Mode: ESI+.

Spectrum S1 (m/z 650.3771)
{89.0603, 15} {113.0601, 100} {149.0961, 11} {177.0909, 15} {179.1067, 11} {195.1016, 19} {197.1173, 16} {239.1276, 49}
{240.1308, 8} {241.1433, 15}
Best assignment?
By mass alone: 113.0601 C6H9O2+, 89.0603 C4H9O2+. Possible markers: 89.0603 (polyethylene glycol unit). Observed at 14.7 min.

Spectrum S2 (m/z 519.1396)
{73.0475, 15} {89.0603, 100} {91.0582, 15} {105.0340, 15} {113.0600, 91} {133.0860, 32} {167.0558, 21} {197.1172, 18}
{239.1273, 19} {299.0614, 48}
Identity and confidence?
Likely metal adduct ion. Observed at 15.0 min.

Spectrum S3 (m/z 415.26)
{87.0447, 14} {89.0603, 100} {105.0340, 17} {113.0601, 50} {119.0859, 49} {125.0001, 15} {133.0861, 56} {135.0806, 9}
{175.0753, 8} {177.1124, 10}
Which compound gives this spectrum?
By mass alone: 119.0859 C9H11+, 113.0601 C6H9O2+, 89.0603 C4H9O2+, 87.0447 C4H7O2+. Possible markers: 89.0603 (polyethylene glycol unit). Observed at 14.9 min.

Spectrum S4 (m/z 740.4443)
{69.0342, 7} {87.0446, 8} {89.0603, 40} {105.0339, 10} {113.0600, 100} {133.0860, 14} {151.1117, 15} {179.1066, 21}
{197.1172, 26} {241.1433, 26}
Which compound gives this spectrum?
By mass alone: 113.0600 C6H9O2+, 89.0603 C4H9O2+, 87.0446 C4H7O2+, 69.0342 C4H5O+. Possible markers: 89.0603 (polyethylene glycol unit). Observed at 14.9 min.

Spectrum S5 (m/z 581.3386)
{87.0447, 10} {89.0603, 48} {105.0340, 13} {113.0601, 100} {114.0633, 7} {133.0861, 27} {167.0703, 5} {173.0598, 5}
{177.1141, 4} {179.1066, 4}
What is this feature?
By mass alone: 113.0601 C6H9O2+, 89.0603 C4H9O2+, 87.0447 C4H7O2+. Possible markers: 89.0603 (polyethylene glycol unit). Observed at 14.9 min.

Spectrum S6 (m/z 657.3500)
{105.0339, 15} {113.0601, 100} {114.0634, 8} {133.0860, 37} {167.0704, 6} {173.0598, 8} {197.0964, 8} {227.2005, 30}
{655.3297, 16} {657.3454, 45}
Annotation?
By mass alone: 113.0601 C6H9O2+. Observed at 14.8 min.

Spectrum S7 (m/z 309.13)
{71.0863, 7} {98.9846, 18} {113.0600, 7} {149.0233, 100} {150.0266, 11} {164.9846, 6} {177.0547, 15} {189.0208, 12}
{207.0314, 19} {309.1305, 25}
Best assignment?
By mass alone: 113.0600 C6H9O2+, 71.0863 C5H11+. Observed at 15.0 min.

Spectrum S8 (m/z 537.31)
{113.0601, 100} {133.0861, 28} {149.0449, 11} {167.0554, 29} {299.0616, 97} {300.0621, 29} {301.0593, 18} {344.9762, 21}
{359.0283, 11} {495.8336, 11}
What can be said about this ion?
Likely siloxane background ion. Observed at 14.9 min.

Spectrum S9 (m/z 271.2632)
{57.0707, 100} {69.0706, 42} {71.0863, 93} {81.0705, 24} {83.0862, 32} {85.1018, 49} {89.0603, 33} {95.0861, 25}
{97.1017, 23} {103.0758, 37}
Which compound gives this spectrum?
By mass alone: 103.0758 C5H11O2+, 97.1017 C7H13+, 89.0603 C4H9O2+, 85.1018 C6H13+, 83.0862 C6H11+, 71.0863 C5H11+, 69.0706 C5H9+. Possible markers: 89.0603 (polyethylene glycol unit). Observed at 14.9 min.

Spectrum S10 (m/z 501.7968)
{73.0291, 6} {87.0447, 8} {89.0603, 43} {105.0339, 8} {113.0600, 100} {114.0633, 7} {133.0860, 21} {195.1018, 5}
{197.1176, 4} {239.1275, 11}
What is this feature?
By mass alone: 113.0600 C6H9O2+, 89.0603 C4H9O2+, 87.0447 C4H7O2+, 73.0291 C3H5O2+. Possible markers: 89.0603 (polyethylene glycol unit). Observed at 15.0 min.

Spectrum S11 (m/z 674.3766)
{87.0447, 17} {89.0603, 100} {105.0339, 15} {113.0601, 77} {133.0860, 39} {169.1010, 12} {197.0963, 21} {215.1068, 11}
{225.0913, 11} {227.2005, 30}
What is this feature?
By mass alone: 113.0601 C6H9O2+, 89.0603 C4H9O2+, 87.0447 C4H7O2+. Possible markers: 89.0603 (polyethylene glycol unit). Observed at 14.8 min.

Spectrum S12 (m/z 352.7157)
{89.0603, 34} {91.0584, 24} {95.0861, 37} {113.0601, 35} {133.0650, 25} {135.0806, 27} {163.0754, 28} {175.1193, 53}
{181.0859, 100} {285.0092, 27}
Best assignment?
By mass alone: 133.0650 C9H9O+, 113.0601 C6H9O2+, 95.0861 C7H11+, 89.0603 C4H9O2+. Possible markers: 89.0603 (polyethylene glycol unit). Observed at 14.8 min.

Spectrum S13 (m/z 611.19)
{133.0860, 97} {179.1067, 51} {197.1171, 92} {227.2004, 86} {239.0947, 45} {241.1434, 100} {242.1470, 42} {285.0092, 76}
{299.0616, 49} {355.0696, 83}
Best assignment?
Likely siloxane background ion. Observed at 14.9 min.

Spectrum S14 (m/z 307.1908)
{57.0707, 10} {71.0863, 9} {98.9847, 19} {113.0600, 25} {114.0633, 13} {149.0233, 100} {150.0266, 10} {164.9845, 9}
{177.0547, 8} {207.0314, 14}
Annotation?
By mass alone: 113.0600 C6H9O2+, 71.0863 C5H11+. Observed at 15.0 min.

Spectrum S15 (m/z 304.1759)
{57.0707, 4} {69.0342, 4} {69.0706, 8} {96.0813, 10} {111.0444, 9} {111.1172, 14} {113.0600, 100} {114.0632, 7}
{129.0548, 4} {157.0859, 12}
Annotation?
By mass alone: 113.0600 C6H9O2+, 111.1172 C8H15+, 111.0444 C6H7O2+, 96.0813 C6H10N+, 69.0706 C5H9+. Observed at 15.0 min.

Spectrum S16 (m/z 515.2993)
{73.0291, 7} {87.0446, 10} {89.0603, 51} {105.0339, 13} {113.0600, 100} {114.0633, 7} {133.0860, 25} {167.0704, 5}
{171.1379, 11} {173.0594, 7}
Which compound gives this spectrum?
By mass alone: 113.0600 C6H9O2+, 89.0603 C4H9O2+, 87.0446 C4H7O2+, 73.0291 C3H5O2+. Possible markers: 89.0603 (polyethylene glycol unit). Observed at 15.0 min.

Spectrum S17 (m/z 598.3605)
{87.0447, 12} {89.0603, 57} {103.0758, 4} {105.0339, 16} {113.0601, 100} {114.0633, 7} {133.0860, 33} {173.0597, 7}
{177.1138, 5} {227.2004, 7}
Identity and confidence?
By mass alone: 113.0601 C6H9O2+, 89.0603 C4H9O2+, 87.0447 C4H7O2+. Possible markers: 89.0603 (polyethylene glycol unit). Observed at 14.8 min.

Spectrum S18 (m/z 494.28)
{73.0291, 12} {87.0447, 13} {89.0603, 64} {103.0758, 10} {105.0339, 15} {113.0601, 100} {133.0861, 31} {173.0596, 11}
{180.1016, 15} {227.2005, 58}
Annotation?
By mass alone: 113.0601 C6H9O2+, 103.0758 C5H11O2+, 89.0603 C4H9O2+, 87.0447 C4H7O2+, 73.0291 C3H5O2+. Possible markers: 89.0603 (polyethylene glycol unit). Observed at 14.8 min.

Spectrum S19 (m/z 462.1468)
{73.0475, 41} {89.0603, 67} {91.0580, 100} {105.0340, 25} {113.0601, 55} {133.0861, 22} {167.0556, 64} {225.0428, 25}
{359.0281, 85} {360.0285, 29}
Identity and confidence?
Likely siloxane background ion. Observed at 15.0 min.

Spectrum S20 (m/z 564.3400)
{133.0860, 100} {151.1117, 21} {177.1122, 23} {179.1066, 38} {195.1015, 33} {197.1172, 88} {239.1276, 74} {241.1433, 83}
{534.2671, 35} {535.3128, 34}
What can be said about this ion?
No annotation. Observed at 14.8 min.

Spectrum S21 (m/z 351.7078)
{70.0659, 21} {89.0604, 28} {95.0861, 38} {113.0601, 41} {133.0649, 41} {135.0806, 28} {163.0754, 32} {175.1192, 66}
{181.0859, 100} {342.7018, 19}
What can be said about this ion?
By mass alone: 113.0601 C6H9O2+, 95.0861 C7H11+, 89.0604 C4H9O2+, 70.0659 C4H8N+. Possible markers: 89.0604 (polyethylene glycol unit), 70.0659 (proline immonium). Observed at 15.0 min.

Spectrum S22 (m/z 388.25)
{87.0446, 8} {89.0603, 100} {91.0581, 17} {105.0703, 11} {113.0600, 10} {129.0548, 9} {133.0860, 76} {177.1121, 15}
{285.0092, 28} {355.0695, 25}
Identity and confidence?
Likely magnesium adduct ion: MgC14H37N4O5Na+. Observed at 14.9 min.

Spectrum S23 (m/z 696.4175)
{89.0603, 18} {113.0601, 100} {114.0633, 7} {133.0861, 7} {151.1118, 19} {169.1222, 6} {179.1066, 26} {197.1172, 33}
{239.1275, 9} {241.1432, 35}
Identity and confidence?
By mass alone: 113.0601 C6H9O2+, 89.0603 C4H9O2+. Possible markers: 89.0603 (polyethylene glycol unit). Observed at 14.8 min.

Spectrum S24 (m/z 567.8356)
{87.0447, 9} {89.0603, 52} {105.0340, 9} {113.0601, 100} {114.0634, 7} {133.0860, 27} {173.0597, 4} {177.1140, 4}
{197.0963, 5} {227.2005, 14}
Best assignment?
By mass alone: 113.0601 C6H9O2+, 89.0603 C4H9O2+, 87.0447 C4H7O2+. Possible markers: 89.0603 (polyethylene glycol unit). Observed at 14.8 min.

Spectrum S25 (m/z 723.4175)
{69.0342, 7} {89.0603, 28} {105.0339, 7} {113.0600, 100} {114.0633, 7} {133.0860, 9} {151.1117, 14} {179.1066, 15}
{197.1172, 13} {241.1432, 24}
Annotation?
By mass alone: 113.0600 C6H9O2+, 89.0603 C4H9O2+, 69.0342 C4H5O+. Possible markers: 89.0603 (polyethylene glycol unit). Observed at 14.8 min.

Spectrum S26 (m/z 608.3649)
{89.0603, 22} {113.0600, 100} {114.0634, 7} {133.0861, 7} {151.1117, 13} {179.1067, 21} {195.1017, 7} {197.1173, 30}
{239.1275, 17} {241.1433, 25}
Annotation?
By mass alone: 113.0600 C6H9O2+, 89.0603 C4H9O2+. Possible markers: 89.0603 (polyethylene glycol unit). Observed at 14.9 min.

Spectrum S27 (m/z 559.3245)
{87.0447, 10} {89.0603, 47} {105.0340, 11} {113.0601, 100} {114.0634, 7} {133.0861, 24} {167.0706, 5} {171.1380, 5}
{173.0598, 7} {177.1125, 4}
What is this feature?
By mass alone: 113.0601 C6H9O2+, 89.0603 C4H9O2+, 87.0447 C4H7O2+. Possible markers: 89.0603 (polyethylene glycol unit). Observed at 14.9 min.

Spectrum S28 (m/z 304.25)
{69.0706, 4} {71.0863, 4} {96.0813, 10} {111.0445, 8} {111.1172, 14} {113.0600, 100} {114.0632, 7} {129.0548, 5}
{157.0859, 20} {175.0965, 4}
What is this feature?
By mass alone: 111.1172 C8H15+, 96.0813 C6H10N+. Observed at 15.0 min.

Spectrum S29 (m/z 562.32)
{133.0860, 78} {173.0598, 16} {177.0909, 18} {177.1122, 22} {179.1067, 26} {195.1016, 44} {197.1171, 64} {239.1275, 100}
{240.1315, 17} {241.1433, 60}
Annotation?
No confident match or formula. Observed at 14.8 min.

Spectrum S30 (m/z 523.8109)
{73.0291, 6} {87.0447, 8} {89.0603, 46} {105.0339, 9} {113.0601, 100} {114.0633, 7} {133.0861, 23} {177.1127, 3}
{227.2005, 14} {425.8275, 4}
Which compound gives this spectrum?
By mass alone: 113.0601 C6H9O2+, 89.0603 C4H9O2+, 87.0447 C4H7O2+, 73.0291 C3H5O2+. Possible markers: 89.0603 (polyethylene glycol unit). Observed at 14.9 min.

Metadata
Species: Theonella swinhoei
MS platform: Q Exactive
Strain: yellow chemotype
Material: whole sponge
Title: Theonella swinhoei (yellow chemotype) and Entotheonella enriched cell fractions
